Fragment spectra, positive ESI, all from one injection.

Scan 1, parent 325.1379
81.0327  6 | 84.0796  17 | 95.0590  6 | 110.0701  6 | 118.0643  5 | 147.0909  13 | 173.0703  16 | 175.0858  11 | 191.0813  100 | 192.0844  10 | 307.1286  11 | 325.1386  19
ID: The ion is C15H21N2O6+. Observed at 215 s.

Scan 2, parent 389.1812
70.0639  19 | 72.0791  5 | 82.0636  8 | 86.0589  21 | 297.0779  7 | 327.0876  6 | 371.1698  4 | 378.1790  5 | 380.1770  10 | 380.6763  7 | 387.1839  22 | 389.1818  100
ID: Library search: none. No confident formula. Neutral losses: H2O to 371.1698. By mass alone: 86.0589 C4H8NO+. Observed at 222 s.

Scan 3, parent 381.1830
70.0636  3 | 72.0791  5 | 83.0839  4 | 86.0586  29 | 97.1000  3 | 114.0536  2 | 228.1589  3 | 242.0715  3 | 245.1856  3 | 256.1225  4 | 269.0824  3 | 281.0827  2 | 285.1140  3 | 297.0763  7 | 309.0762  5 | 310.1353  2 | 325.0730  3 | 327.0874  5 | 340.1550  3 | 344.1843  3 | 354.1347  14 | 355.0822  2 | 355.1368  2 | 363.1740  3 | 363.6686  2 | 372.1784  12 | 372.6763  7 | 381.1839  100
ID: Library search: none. No confident formula. By mass alone: 114.0536 C5H8NO2+, 97.1000 C7H13+. Observed at 237 s.

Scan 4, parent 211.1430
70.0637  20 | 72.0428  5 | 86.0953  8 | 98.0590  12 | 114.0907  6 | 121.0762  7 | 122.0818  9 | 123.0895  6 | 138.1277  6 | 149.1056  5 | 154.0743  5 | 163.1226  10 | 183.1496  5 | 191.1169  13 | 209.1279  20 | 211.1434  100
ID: Best ion formula, uncertain: C11H19N2O2+. A better scan would help confirm this. Observed at 241 s.

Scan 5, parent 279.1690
86.0950  18 (C5H12N+) | 103.0531  8 (C8H7+) | 120.0799  100 (C8H10N+) | 121.0817  8 | 149.0229  11 (C8H5O3+) | 279.1698  12 (C15H23N2O3+ (precursor))
ID: [M+H]+ of C15H22N2O3; a weak lead is H-Phe-Leu-OH, CC(C)CC(NC(=O)C(N)Cc1ccccc1)C(=O)O or something close to it. Likely class: Carboxylic acids and derivatives. Observed at 257 s.

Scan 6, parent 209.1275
80.0478  7 | 121.0753  36 (C7H9N2+) | 122.0827  39 (C7H10N2+•) | 123.0903  29 (C7H11N2+) | 136.0986  5 | 149.1076  16 | 163.1220  61 (C10H15N2+) | 191.1170  50 (C11H15N2O+) | 209.1278  100 (C11H17N2O2+ (precursor))
ID: Best ion formula, uncertain: C11H17N2O2+. This spectrum alone may not be enough to confirm it. Observed at 274 s.

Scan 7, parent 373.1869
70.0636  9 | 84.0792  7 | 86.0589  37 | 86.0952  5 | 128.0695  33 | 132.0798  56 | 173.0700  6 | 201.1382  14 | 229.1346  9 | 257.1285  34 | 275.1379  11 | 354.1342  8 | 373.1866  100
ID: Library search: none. No confident formula. By mass alone: 132.0798 C9H10N+, 128.0695 C6H10NO2+, 86.0589 C4H8NO+. Observed at 288 s.

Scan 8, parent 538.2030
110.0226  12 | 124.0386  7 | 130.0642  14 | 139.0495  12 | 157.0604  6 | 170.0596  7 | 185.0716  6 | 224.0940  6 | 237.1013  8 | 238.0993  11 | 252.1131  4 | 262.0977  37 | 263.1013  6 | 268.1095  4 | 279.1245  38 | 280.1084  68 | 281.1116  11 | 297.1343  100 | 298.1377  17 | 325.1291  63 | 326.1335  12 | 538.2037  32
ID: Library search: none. No confident formula. By mass alone: 139.0495 C6H7N2O2+, 130.0642 C9H8N+, 124.0386 C6H6NO2+, 110.0226 C5H4NO2+. Observed at 291 s.

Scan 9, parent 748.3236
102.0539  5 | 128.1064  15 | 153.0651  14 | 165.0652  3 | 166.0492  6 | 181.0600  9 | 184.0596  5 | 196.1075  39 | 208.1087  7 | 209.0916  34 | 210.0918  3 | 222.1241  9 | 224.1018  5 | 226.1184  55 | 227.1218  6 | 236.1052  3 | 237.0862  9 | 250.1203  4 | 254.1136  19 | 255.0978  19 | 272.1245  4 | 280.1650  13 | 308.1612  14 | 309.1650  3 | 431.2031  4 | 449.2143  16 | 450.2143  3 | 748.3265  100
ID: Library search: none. No confident formula. By mass alone: 153.0651 C7H9N2O2+, 128.1064 C7H14NO+, 102.0539 C4H8NO2+. Observed at 305 s.

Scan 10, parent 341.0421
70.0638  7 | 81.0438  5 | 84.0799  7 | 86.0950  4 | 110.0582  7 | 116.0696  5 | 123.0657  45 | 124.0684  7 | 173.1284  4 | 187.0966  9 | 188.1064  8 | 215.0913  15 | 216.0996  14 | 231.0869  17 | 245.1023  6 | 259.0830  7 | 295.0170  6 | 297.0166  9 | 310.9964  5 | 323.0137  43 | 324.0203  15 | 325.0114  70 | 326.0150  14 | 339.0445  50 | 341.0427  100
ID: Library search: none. No confident formula. By mass alone: 123.0657 C5H7N4+, 116.0696 C5H10NO2+, 84.0799 C5H10N+, 81.0438 C4H5N2+. Observed at 309 s.

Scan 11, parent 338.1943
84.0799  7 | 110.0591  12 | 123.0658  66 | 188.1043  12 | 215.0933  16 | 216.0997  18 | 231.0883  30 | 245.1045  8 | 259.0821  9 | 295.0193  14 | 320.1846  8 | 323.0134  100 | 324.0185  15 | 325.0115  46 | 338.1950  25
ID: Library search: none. No confident formula. By mass alone: 123.0658 C5H7N4+, 110.0591 C6H8NO+, 84.0799 C5H10N+. Observed at 312 s.

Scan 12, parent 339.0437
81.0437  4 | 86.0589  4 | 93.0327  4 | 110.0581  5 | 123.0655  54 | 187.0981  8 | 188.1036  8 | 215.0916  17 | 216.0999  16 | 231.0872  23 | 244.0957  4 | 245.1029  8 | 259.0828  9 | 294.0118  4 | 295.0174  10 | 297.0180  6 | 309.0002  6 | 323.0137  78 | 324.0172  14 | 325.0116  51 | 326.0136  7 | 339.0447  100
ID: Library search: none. No confident formula. By mass alone: 123.0655 C5H7N4+, 86.0589 C4H8NO+. Observed at 312 s.

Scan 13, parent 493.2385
96.0067  11 (C4H2NO2+) | 98.0957  5 (C6H12N+) | 113.0335  11 (C4H5N2O2+) | 125.0337  41 (C5H5N2O2+) | 139.0492  7 (C6H7N2O2+) | 151.0495  5 (C7H7N2O2+) | 181.0967  55 (C9H13N2O2+) | 182.0988  7 | 196.1071  10 (C9H14N3O2+) | 207.1124  100 | 208.1153  10 | 224.1387  75 (C13H20O3+•) | 225.1416  11 | 252.1340  50 (C14H20O4+•) | 253.1366  8 | 447.2339  5 | 475.2286  5 | 493.2395  29 (C22H33N6O7+ (precursor))
ID: Best ion formula, uncertain: C22H33N6O7+. Observed at 316 s.

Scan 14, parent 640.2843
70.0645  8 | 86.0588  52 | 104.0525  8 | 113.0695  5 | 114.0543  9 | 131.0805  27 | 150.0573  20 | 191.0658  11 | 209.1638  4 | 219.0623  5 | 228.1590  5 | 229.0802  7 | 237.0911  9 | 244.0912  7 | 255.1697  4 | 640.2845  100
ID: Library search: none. No confident formula. By mass alone: 131.0805 C5H11N2O2+, 114.0543 C5H8NO2+, 70.0645 C4H8N+. Often a marker: 70.0645 (proline immonium); isomers are possible. Observed at 329 s.

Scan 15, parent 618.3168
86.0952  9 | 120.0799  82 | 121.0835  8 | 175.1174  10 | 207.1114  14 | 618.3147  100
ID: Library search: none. No confident formula. By mass alone: 120.0799 C8H10N+, 86.0952 C5H12N+. Often a marker: 120.0799 (phenylalanine immonium); isomers are possible. Observed at 345 s.

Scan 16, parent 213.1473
77.0368  15 | 79.0527  57 (C6H7+) | 81.0685  36 (C6H9+) | 83.0478  33 (C5H7O+) | 91.0527  45 (C7H7+) | 93.0686  100 (C7H9+) | 95.0842  38 (C7H11+) | 97.0999  33 (C7H13+) | 99.0426  18 (C5H7O2+) | 101.0221  25 (C4H5O3+) | 105.0686  21 (C8H9+) | 107.0843  40 (C8H11+) | 111.0429  55 (C6H7O2+) | 111.0794  16 (C7H11O+) | 121.0635  20 | 133.0999  24 (C10H13+) | 135.0788  18 (C9H11O+) | 135.1160  80 (C10H15+) | 139.0738  13 (C8H11O2+) | 147.1158  16 (C11H15+) | 149.1319  16 (C11H17+) | 153.0901  14 (C9H13O2+) | 165.1268  22 (C11H17O+) | 177.1267  47 (C12H17O+) | 183.1367  70 (C11H19O2+) | 195.1374  64 (C12H19O2+) | 211.1328  51 | 213.1483  34 (C12H21O3+ (precursor))
ID: C12H21O3+; most likely C12H20O3 as [M+H]+. No structure assigned. Observed at 349 s.

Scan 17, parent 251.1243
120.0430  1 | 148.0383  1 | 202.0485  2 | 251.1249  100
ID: Best ion formula, uncertain: C12H20NaO4+. Another ion of the same compound would help confirm this. Observed at 351 s.

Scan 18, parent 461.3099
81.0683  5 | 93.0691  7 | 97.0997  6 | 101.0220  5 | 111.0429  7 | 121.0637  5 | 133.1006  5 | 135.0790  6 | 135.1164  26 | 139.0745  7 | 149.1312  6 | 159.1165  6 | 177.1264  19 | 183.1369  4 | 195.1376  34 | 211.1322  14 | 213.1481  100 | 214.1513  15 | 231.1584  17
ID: The ion is C24H45O8+. Observed at 353 s.

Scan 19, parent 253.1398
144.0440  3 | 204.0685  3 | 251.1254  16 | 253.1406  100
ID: The ion is C12H22NaO4+. A better scan would help confirm this. Observed at 357 s.

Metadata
Sample origin: Burkholderia cenocepacia
Mass spectrometer: impact II
Sample: method: positive mode, impact II; strain: J2315; medium: synthetic CF sputum medium (SCFM2)
Study: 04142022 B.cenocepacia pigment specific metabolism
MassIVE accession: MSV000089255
